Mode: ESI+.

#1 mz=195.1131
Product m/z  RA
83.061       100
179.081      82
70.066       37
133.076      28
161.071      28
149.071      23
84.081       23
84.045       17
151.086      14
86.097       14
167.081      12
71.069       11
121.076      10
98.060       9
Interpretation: Best ion formula, uncertain: C10H15N2O2+. It comes off at 7.7 min.
Fragment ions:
  179.081 = C9H11N2O2+ (CH4 lost)
  167.081 = C8H11N2O2+ (C2H4 lost)
  161.071 = C9H9N2O+ (CH6O lost)
  151.086 = C8H11N2O+ (C2H4O lost)
  149.071 = C8H9N2O+ (C2H6O lost)
  133.076 = C8H9N2+ (C2H6O2 lost)
  121.076 = C7H9N2+ (C3H6O2 lost)
  98.060 = C5H8NO+ (C5H7NO lost)
  86.097 = C5H12N+ (C5H3NO2 lost)
  84.081 = C5H10N+ (C5H5NO2 lost)
  84.045 = C4H6NO+ (C6H9NO lost)
  83.061 = C4H7N2+ (C6H8O2 lost)
  70.066 = C4H8N+ (C6H7NO2 lost)

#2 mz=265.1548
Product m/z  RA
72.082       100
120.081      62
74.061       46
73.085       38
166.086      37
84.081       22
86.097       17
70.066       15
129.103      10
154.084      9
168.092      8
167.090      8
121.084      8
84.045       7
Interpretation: [M+H]+ of C14H20N2O3; a weak lead is Valylphenylalanine, CC(C)C(N)C(=O)NC(Cc1ccccc1)C(=O)O or something close to it. Likely class: Carboxylic acids and derivatives. It comes off at 7.7 min.
Fragment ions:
  166.086 = C9H12NO2+ (C5H9NO lost)
  129.103 = C6H13N2O+ (C8H8O2 lost)
  120.081 = C8H10N+ (C6H11NO3 lost)
  86.097 = C5H12N+ (C9H9NO3 lost)
  84.081 = C5H10N+ (C9H11NO3 lost)
  84.045 = C4H6NO+ (C10H15NO2 lost)
  74.061 = C3H8NO+ (C11H13NO2 lost)
  72.082 = C4H10N+ (C10H11NO3 lost)
  70.066 = C4H8N+ (C10H13NO3 lost)

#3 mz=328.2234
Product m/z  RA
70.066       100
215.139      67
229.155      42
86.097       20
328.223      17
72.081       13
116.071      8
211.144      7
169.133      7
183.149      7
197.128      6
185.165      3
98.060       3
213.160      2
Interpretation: [M+H]+ of C16H29N3O4; a weak lead is CCC(C)C(NC(=O)C1CCCN1C(=O)C(N)C(C)C)C(=O)O or something close to it. Likely class: Carboxylic acids and derivatives. It comes off at 7.7 min.
Fragment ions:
  328.223 = C16H30N3O4+ precursor
  229.155 = C11H21N2O3+ (C5H9NO lost)
  215.139 = C10H19N2O3+ (C6H11NO lost)
  211.144 = C11H19N2O2+ (C5H11NO2 lost)
  197.128 = C10H17N2O2+ (C6H13NO2 lost)
  183.149 = C10H19N2O+ (C6H11NO3 lost)
  169.133 = C9H17N2O+ (C7H13NO3 lost)
  116.071 = C5H10NO2+
  86.097 = C5H12N+
  72.081 = C4H10N+
  70.066 = C4H8N+
Chance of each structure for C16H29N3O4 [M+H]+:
  28% Ile-Pro-Val, CCC(C)C(N)C(=O)N1CCCC1C(=O)NC(C(=O)O)C(C)C
  10% Leu-Pro-Val, CC(C)CC(N)C(=O)N1CCCC1C(=O)NC(C(=O)O)C(C)C
  3% CCC(C)C(NC(=O)C1CCCN1C(=O)C(N)C(C)C)C(=O)O
  59% something else

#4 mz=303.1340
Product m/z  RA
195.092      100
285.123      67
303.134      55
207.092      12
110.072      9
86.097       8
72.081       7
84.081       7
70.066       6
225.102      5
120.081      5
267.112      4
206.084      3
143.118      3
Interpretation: Tentatively Aspergillspin B, OCC(O)C(O)CC(O)c1nccc2c1[nH]c1ccccc12 (C16H18N2O4, [M+H]+). It comes off at 7.8 min.
Fragment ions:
  303.134 = C16H19N2O4+ precursor
  285.123 = C16H17N2O3+ (H2O lost)
  225.102 = C14H13N2O+ (C2H6O3 lost)
  207.092 = C14H11N2+ (C2H8O4 lost)
  195.092 = C13H11N2+ (C3H8O4 lost)
  120.081 = C8H10N+ (C8H9NO4 lost)
  86.097 = C5H12N+
  84.081 = C5H10N+
  72.081 = C4H10N+
  70.066 = C4H8N+
Chance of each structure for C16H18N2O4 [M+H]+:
  67% Aspergillspin B, OCC(O)C(O)CC(O)c1nccc2c1[nH]c1ccccc12
  33% something else

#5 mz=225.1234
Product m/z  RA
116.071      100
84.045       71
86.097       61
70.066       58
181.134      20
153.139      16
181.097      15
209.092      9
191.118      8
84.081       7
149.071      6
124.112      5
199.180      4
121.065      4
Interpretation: Best ion formula, uncertain: C11H17N2O3+. It comes off at 7.8 min.
Fragment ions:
  209.092 = C10H13N2O3+ (CH4 lost)
  181.134 = C10H17N2O+ (CO2 lost)
  181.097 = C9H13N2O2+ (C2H4O lost)
  153.139 = C9H17N2+ (C2O3 lost)
  149.071 = C8H9N2O+ (C3H8O2 lost)
  124.112 = C8H14N+ (C3H3NO3 lost)
  116.071 = C5H10NO2+ (C6H7NO lost)
  86.097 = C5H12N+ (C6H5NO3 lost)
  84.081 = C5H10N+ (C6H7NO3 lost)
  84.045 = C4H6NO+ (C7H11NO2 lost)
  70.066 = C4H8N+ (C7H9NO3 lost)

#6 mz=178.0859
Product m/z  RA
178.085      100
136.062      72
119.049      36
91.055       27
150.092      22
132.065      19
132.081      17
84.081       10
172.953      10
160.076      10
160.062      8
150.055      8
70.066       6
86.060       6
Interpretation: Best ion formula, uncertain: C10H12NO2+. It comes off at 7.8 min.
Fragment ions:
  178.085 = C10H12NO2+ precursor
  160.076 = C10H10NO+ (H2O lost)
  150.092 = C9H12NO+ (CO lost)
  150.055 = C8H8NO2+ (C2H4 lost)
  132.081 = C9H10N+ (CH2O2 lost)
  119.049 = C8H7O+ (C2H5NO lost)
  91.055 = C7H7+ (C3H5NO2 lost)
  86.060 = C4H8NO+ (C6H4O lost)
  70.066 = C4H8N+ (C6H4O2 lost)

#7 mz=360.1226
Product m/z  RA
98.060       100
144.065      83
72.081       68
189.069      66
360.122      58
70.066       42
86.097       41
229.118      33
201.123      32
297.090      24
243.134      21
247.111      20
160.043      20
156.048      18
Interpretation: [M+H]+ of C14H21N3O6S; a weak lead is Isopenicillin N, CC1(C)SC2C(NC(=O)CCCC(N)C(=O)O)C(=O)N2C1C(=O)O or something close to it. It comes off at 7.8 min.
Fragment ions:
  360.122 = C14H22N3O6S+ precursor
  297.090 = C13H17N2O4S+ (CH5NO2 lost)
  247.111 = C10H19N2O3S+ (C4H3NO3 lost)
  243.134 = C11H19N2O4+ (C3H3NO2S lost)
  229.118 = C10H17N2O4+ (C4H5NO2S lost)
  201.123 = C9H17N2O3+ (C5H5NO3S lost)
  189.069 = C7H13N2O2S+ (C7H9NO4 lost)
  160.043 = C6H10NO2S+
  156.048 = C7H10NOS+
  144.065 = C6H10NO3+
  98.060 = C5H8NO+
  86.097 = C5H12N+
  72.081 = C4H10N+
  70.066 = C4H8N+
Chance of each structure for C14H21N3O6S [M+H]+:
  68% Isopenicillin N, CC1(C)SC2C(NC(=O)CCCC(N)C(=O)O)C(=O)N2C1C(=O)O
  5% CC1(C(=O)O)CSC2C(NC(=O)CCCC(N)C(=O)O)C(=O)N2C1
  4% CCC1SC2C(NC(=O)CCCC(N)C(=O)O)C(=O)N2C1C(=O)O
  23% something else

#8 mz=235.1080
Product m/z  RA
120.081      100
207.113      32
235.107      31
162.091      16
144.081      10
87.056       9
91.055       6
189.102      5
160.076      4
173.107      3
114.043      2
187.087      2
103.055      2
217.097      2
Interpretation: [M+H]+ of C12H14N2O3; a weak lead is CYCLO(-PHE-SER), O=C1NC(Cc2ccccc2)C(=O)NC1CO or something close to it. Likely class: Carboxylic acids and derivatives. It comes off at 7.8 min.
Fragment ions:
  235.107 = C12H15N2O3+ precursor
  207.113 = C11H15N2O2+ (CO lost)
  189.102 = C11H13N2O+ (CH2O2 lost)
  162.091 = C10H12NO+ (C2H3NO2 lost)
  144.081 = C10H10N+ (C2H5NO3 lost)
  120.081 = C8H10N+ (C4H5NO3 lost)
  91.055 = C7H7+ (C5H8N2O3 lost)
  87.056 = C3H7N2O+ (C9H8O2 lost)
Chance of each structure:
  61% CYCLO(-PHE-SER), O=C1NC(Cc2ccccc2)C(=O)NC1CO as [M+H]+
  6% Ser-phe, NC(CO)C(=O)NC(Cc1ccccc1)C(=O)O as [M+H-H2O]+
  33% something else

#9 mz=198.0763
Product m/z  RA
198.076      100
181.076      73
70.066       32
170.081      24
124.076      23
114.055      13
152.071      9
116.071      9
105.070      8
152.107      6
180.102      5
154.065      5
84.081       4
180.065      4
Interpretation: Ion formula C9H12NO4+; adduct and structure open. Likely class: Carboxylic acids and derivatives. It comes off at 7.9 min.
Fragment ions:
  198.076 = C9H12NO4+ precursor
  180.065 = C9H10NO3+ (H2O lost)
  170.081 = C8H12NO3+ (CO lost)
  152.071 = C8H10NO2+ (CH2O2 lost)
  124.076 = C7H10NO+ (C2H2O3 lost)
  116.071 = C5H10NO2+ (C4H2O2 lost)
  114.055 = C5H8NO2+ (C4H4O2 lost)
  105.070 = C8H9+ (CH3NO4 lost)
  84.081 = C5H10N+ (C4H2O4 lost)
  70.066 = C4H8N+ (C5H4O4 lost)

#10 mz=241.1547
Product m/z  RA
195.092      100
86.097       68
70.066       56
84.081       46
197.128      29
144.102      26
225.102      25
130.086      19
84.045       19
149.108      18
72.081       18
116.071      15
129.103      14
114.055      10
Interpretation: Best ion formula, uncertain: C12H21N2O3+. It comes off at 7.9 min.
Fragment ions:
  197.128 = C10H17N2O2+ (C2H4O lost)
  149.108 = C9H13N2+ (C3H8O3 lost)
  144.102 = C7H14NO2+ (C5H7NO lost)
  130.086 = C6H12NO2+ (C6H9NO lost)
  129.103 = C6H13N2O+ (C6H8O2 lost)
  116.071 = C5H10NO2+ (C7H11NO lost)
  114.055 = C5H8NO2+ (C7H13NO lost)
  86.097 = C5H12N+ (C7H9NO3 lost)
  84.081 = C5H10N+ (C7H11NO3 lost)
  84.045 = C4H6NO+ (C8H15NO2 lost)
  72.081 = C4H10N+ (C8H11NO3 lost)
  70.066 = C4H8N+ (C8H13NO3 lost)

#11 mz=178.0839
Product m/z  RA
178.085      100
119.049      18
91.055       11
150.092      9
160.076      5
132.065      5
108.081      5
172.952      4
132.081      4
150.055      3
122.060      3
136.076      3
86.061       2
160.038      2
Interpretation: Small ions: 136.076 C8H10NO+, 132.065 C5H10NO3+, 122.060 C7H8NO+, 108.081 C7H10N+, 86.061 C4H8NO+. It comes off at 7.9 min.

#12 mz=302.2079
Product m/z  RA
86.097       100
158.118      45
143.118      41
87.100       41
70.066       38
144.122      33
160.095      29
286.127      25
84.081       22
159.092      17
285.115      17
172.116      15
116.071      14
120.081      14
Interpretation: Tentative formulas, best first: C14H28N3O4+ (64% of fragment height). Small ions: 158.118 C8H16NO2+, 143.118 C7H15N2O+, 120.081 C8H10N+, 116.071 C5H10NO2+, 86.097 C5H12N+, 84.081 C5H10N+, 70.066 C4H8N+. Commonly read as 86.097 (leucine or isoleucine immonium), 84.081 (lysine or pipecolate immonium), 70.066 (proline immonium), though other structures fit. It comes off at 8.0 min.

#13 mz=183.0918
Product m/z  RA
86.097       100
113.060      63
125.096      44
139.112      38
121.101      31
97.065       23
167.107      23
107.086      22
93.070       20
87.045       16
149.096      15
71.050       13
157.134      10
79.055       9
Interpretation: Best ion formula, uncertain: C12H11N2+. This spectrum alone may not be enough to confirm it. Much of the strong signal is not assigned to this ion. It comes off at 8.0 min.

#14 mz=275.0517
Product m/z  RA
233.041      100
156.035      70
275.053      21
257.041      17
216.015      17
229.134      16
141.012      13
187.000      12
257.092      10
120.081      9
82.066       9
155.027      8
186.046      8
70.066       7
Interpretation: Tentative formulas, best first: C10H15N2O3S2+ (84% of fragment height). If right, neutral C10H14N2O3S2, [M+H]+. Under C10H15N2O3S2+: main product ions: 257.041 C10H13N2O2S2+, 233.041 C8H13N2O2S2+, 216.015 C8H10NO2S2+, 187.000 C6H7N2OS2+, 155.027 C6H7N2OS+, 141.012 C5H5N2OS+, 120.081 C8H10N+, 82.066 C5H8N+, 70.066 C4H8N+. Neutral losses: H2O to 257.041, C2H2O to 233.041. It comes off at 8.0 min.

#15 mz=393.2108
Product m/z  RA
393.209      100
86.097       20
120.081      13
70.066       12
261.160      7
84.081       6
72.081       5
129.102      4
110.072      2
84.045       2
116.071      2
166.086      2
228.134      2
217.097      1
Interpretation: Small ions: 129.102 C6H13N2O+, 120.081 C8H10N+, 116.071 C5H10NO2+, 110.072 C5H8N3+, 86.097 C5H12N+, 84.081 C5H10N+, 84.045 C4H6NO+, 72.081 C4H10N+, 70.066 C4H8N+. Commonly read as 120.081 (phenylalanine immonium), 86.097 (leucine or isoleucine immonium), 84.081 (lysine or pipecolate immonium), though other structures fit. It comes off at 8.1 min.

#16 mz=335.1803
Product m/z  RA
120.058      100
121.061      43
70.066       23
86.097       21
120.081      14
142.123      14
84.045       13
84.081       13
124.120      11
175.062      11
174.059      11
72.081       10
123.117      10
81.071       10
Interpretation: Tentative formulas, best first: C14H27N2O7+ (77% of fragment height). Small ions: 142.123 C8H16NO+, 123.117 C9H15+, 120.081 C8H10N+, 86.097 C5H12N+, 84.081 C5H10N+, 84.045 C4H6NO+, 81.071 C6H9+, 72.081 C4H10N+, 70.066 C4H8N+. Commonly read as 86.097 (leucine or isoleucine immonium), 70.066 (proline immonium), though other structures fit. It comes off at 8.1 min.

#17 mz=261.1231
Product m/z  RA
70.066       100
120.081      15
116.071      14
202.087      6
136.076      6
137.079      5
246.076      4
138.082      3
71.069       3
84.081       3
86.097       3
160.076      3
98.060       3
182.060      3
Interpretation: Ion C14H17N2O3+, likely [M+H]+ of C14H16N2O3; structure open. Likely class: Carboxylic acids and derivatives. It comes off at 8.1 min.
Fragment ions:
  202.087 = C12H12NO2+ (C2H5NO lost)
  136.076 = C8H10NO+ (C6H7NO2 lost)
  120.081 = C8H10N+ (C6H7NO3 lost)
  116.071 = C5H10NO2+ (C9H7NO lost)
  70.066 = C4H8N+ (C10H9NO3 lost)
Chance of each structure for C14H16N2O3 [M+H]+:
  14% cyclo(tyrosyl-prolyl), O=C1NC(Cc2ccc(O)cc2)C(=O)N2CCCC12
  5% cyclo(-L-Phe-D-6-Hyp), O=C1C(Cc2ccccc2)N=C(O)C2(O)CCCN12
  81% something else

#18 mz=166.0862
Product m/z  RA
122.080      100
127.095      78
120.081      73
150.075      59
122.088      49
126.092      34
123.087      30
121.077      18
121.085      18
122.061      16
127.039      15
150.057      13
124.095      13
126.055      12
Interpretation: Ion C9H12NO2+, likely [M+H]+ of C9H11NO2; structure open. Much of the strong signal is not assigned to this ion. It comes off at 8.1 min.

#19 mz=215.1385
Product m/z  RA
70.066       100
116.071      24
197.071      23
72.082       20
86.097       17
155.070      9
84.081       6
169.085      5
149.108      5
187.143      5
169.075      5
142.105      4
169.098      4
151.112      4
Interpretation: Ion C10H19N2O3+, likely [M+H]+ of C10H18N2O3; structure open. Likely class: Carboxylic acids and derivatives. It comes off at 8.2 min.
Fragment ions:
  169.098 = C8H13N2O2+ (C2H6O lost)
  155.070 = C8H11O3+ (C2H8N2 lost)
  149.108 = C9H13N2+ (CH6O3 lost)
  116.071 = C5H10NO2+ (C5H9NO lost)
  86.097 = C5H12N+ (C5H7NO3 lost)
  84.081 = C5H10N+ (C5H9NO3 lost)
  72.082 = C4H10N+ (C6H9NO3 lost)
  70.066 = C4H8N+ (C6H11NO3 lost)

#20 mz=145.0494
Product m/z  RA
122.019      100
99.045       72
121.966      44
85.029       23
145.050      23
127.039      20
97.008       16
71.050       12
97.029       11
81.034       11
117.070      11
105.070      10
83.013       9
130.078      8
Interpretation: Ion formula C6H9O4+; adduct and structure open. It comes off at 8.2 min.

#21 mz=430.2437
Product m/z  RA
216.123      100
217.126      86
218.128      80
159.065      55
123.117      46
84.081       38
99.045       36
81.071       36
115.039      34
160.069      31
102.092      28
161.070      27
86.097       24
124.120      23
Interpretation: Best ion formula, uncertain: C21H36NO8+. It comes off at 8.2 min.
Fragment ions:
  216.123 = C10H18NO4+
  159.065 = C7H11O4+
  123.117 = C9H15+
  115.039 = C5H7O3+
  102.092 = C5H12NO+
  99.045 = C5H7O2+
  86.097 = C5H12N+
  84.081 = C5H10N+
  81.071 = C6H9+

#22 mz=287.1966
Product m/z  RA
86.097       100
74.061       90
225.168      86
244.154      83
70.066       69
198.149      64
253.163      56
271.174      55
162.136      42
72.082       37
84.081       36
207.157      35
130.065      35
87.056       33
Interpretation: Best ion formula, uncertain: C14H27N2O4+. This spectrum alone may not be enough to confirm it. It comes off at 8.3 min.
Fragment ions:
  244.154 = C12H22NO4+ (C2H5N lost)
  198.149 = C11H20NO2+ (C3H7NO2 lost)
  130.065 = C9H8N+ (C5H19NO4 lost)
  87.056 = C3H7N2O+
  86.097 = C5H12N+
  84.081 = C5H10N+
  74.061 = C3H8NO+
  72.082 = C4H10N+
  70.066 = C4H8N+

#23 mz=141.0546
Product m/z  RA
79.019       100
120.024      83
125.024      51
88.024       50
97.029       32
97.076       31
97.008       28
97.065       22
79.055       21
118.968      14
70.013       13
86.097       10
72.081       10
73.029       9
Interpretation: Neutral losses: CO2 to 97.065. Small ions: 125.024 C6H5O3+, 97.065 C6H9O+, 97.029 C5H5O2+, 79.055 C6H7+, 79.019 C5H3O+, 73.029 C3H5O2+. It comes off at 8.3 min.

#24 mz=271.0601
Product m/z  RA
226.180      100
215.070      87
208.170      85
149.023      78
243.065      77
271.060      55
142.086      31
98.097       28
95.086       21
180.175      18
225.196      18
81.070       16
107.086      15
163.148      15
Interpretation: Neutral losses: CO to 243.065. Small ions: 142.086 C7H12NO2+, 81.070 C6H9+. It comes off at 8.3 min.

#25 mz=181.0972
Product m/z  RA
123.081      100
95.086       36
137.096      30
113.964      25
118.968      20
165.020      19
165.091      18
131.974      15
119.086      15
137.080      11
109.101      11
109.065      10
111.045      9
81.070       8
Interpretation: Best ion formula, uncertain: C9H13N2O2+. It comes off at 8.4 min.
Fragment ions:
  123.081 = C8H11O+ (CH2N2O lost)
  111.045 = C6H7O2+ (C3H6N2 lost)
  109.101 = C8H13+ (CN2O2 lost)
  109.065 = C7H9O+ (C2H4N2O lost)
  95.086 = C7H11+ (C2H2N2O2 lost)
  81.070 = C6H9+ (C3H4N2O2 lost)

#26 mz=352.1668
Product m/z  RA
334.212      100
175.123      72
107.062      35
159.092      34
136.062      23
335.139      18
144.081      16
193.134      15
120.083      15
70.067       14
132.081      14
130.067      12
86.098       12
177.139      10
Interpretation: Best ion formula, uncertain: C20H22N3O3+. A better scan would help confirm this. It comes off at 8.4 min.

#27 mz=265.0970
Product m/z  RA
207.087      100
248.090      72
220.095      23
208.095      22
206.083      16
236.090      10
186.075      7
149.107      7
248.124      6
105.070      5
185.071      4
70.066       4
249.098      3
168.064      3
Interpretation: Ion formula C16H13N2O2+; adduct and structure open. A better scan would help confirm this. Much of the strong signal is not assigned to this ion. It comes off at 8.4 min.

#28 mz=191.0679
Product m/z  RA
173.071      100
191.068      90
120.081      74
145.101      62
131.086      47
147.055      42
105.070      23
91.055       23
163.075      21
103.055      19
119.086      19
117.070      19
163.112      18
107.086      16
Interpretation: Small ions: 119.086 C9H11+, 107.086 C8H11+, 105.070 C8H9+, 91.055 C7H7+. Commonly read as 91.055 (benzyl or tropylium), though other structures fit. It comes off at 8.4 min.

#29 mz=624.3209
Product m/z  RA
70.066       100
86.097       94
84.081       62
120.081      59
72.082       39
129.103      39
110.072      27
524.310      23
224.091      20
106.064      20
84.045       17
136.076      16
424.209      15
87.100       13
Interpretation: [M+Na]+ of C27H47N5O10; a weak lead is O=C1CCC(=O)N(O)CCCCCNC(=O)CCC(=O)N(O)CCCCCOC(=O)CCC(=O)N(O)CCCCCN1 or something close to it. It comes off at 8.5 min.
Fragment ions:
  524.310 = C25H42N5O7+ (C2H5NaO3 lost)
  424.209 = C20H30N3O7+
  224.091 = C10H11N5Na+
  136.076 = C8H10NO+
  129.103 = C6H13N2O+
  120.081 = C8H10N+
  110.072 = C5H8N3+
  106.064 = C5H9NNa+
  86.097 = C5H12N+
  84.081 = C5H10N+
  84.045 = C4H6NO+
  72.082 = C4H10N+
  70.066 = C4H8N+
Chance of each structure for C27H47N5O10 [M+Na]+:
  41% O=C1CCC(=O)N(O)CCCCCNC(=O)CCC(=O)N(O)CCCCCOC(=O)CCC(=O)N(O)CCCCCN1
  59% something else

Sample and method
Study design: Streptomyces clavuligerus wild type and strains overexpressing frr, rpsL or rpsL variants (K88E, L90K, R94G) were grown on solid media and extracted with methanol or ethyl acetate. Untargeted LC-MS/MS and molecular networking were used to find specialized metabolites, including ones from silent gene clusters.
Run type: blank
Title: Streptomyces clavuligerus Lab
